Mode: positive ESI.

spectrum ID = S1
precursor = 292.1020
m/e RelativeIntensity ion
112.0506 45
135.0279 39 C4H7O5+
138.0175 43 C6H4NO3+
150.0179 61 C7H4NO3+
152.0569 77
164.0705 31 C9H10NO2+
168.0629 40
192.0661 100 C10H10NO3+
193.0708 36
210.0755 55 C10H12NO4+
//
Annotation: Likely formula C11H17NO8 ([M+H]+, ion C11H18NO8+). A better scan would help confirm this. (p = 0.87). RT = 170 s.
Possible structures for C11H17NO8 [M+H]+ (probability): CC(C)C(NC(=O)CC(O)(CC(=O)O)C(=O)O)C(=O)O (in silico) 0.08; CC(C)C(NC(=O)C(O)(CC(=O)O)CC(=O)O)C(=O)O (in silico) 0.06; not listed 0.86

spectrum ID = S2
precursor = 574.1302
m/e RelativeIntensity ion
97.0281 12 C5H5O2+
112.0522 6
136.0612 100
137.0644 7
227.0633 6
268.1051 11
348.0700 6
//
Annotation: Likely formula C19H24N7O12P ([M+H]+, ion C19H25N7O12P+). (p = 0.94). RT = 176 s.
Possible structures for C19H24N7O12P [M+H]+ (probability): Nc1ncnc2c1ncn2C1OC(CO)C(OP(=O)(O)OCC2OC(n3ccc(=O)[nH]c3=O)C(O)C2O)C1O 0.25; Uridylyladenosine, Nc1ncnc2c1ncn2C1OC(COP(=O)(O)OC2C(CO)OC(n3ccc(=O)[nH]c3=O)C2O)C(O)C1O 0.17; not listed 0.58

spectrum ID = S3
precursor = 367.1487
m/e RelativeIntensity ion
118.0680 26
130.0647 30 C9H8N+
132.0792 22
144.0805 32 C10H10N+
146.0612 69 C9H8NO+
156.0790 46
168.0790 21 C9H12O3+•
188.0684 100
229.0958 52 C13H13N2O2+
258.1100 25 C12H18O6+•
//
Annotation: [M+H]+ of C17H22N2O7; best candidate, uncertain: 1-beta-D-Glucopyranosyl-L-tryptophan, NC(Cc1cn(C2OC(CO)C(O)C(O)C2O)c2ccccc12)C(=O)O. Likely class: Nucleoside and nucleotide analogues. (p = 0.66). RT = 178 s.
Possible structures for C17H22N2O7 [M+H]+ (probability): 1-beta-D-Glucopyranosyl-L-tryptophan, NC(Cc1cn(C2OC(CO)C(O)C(O)C2O)c2ccccc12)C(=O)O 0.66; Tryptophan 2-C-mannoside, NC(Cc1c(C2OC(CO)C(O)C(O)C2O)[nH]c2ccccc12)C(=O)O 0.09; not listed 0.25

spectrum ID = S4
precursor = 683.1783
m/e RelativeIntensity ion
309.1000 5
353.0851 100
353.2078 6 C21H30NaO3+
354.0304 6
354.0873 23
355.0874 6
477.9891 7
622.0294 60
623.0255 8
624.0382 5
//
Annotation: Tentative composition C28H36NaO18+. (p = 0.52). RT = 184 s

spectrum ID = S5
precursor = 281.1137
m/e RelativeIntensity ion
120.0813 100
121.0840 10
132.9531 9
134.9575 9
153.0536 22 C8H9O3+
166.0908 11
170.9767 12
176.1729 10
198.9676 11
216.9776 19
//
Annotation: Tentative composition C13H17N2O5+. Likely class: Carboxylic acids and derivatives. (p = 0.56). RT = 195 s.
Possible structures for C13H16N2O5 [M+H]+ (probability): H-phe-asp-oh, NC(Cc1ccccc1)C(=O)NC(CC(=O)O)C(=O)O 0.21; Asp-Phe, NC(CC(=O)O)C(=O)NC(Cc1ccccc1)C(=O)O 0.07; not listed 0.72

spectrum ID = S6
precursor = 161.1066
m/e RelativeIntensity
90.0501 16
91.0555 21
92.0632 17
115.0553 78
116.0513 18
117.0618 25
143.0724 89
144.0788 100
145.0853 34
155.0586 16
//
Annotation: Tentative composition C10H13N2+. Another ion of the same compound would help confirm this. RT = 202 s

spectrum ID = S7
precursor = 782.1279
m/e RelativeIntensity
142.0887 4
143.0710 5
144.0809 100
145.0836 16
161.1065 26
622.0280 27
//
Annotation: Small ions: 144.0809 C10H10N+, 143.0710 C7H11O3+. No confident formula. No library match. RT = 202 s

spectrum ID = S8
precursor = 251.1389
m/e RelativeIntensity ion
89.0386 11 C7H5+
107.0485 4 C7H7O+
117.0333 35 C8H5O+
135.0442 43 C8H7O2+
145.0281 42
163.0392 100 C9H7O3+ caffeoyl acylium
164.0417 10
//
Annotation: Likely Caffeoyl putrescin, NCCCCNC(=O)C=Cc1ccc(O)c(O)c1 (C13H18N2O3, [M+H]+). Likely class: Cinnamic acids and derivatives. (p = 0.88). RT = 204 s.
Possible structures for C13H18N2O3 [M+H]+ (probability): Caffeoyl putrescin, NCCCCNC(=O)C=Cc1ccc(O)c(O)c1 0.88; not listed 0.12

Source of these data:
Organism or sample type: Solanum tuberosum
Acquired on: maXis Impact
Strain: Russet Burbank
Material: potato tuber
Treatment: Microwaved
Method: C18 reversed-phase, positive polarity, maXis Impact
Flesh color: White
Study: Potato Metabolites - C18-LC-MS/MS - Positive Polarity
Tags: Potato metabolites
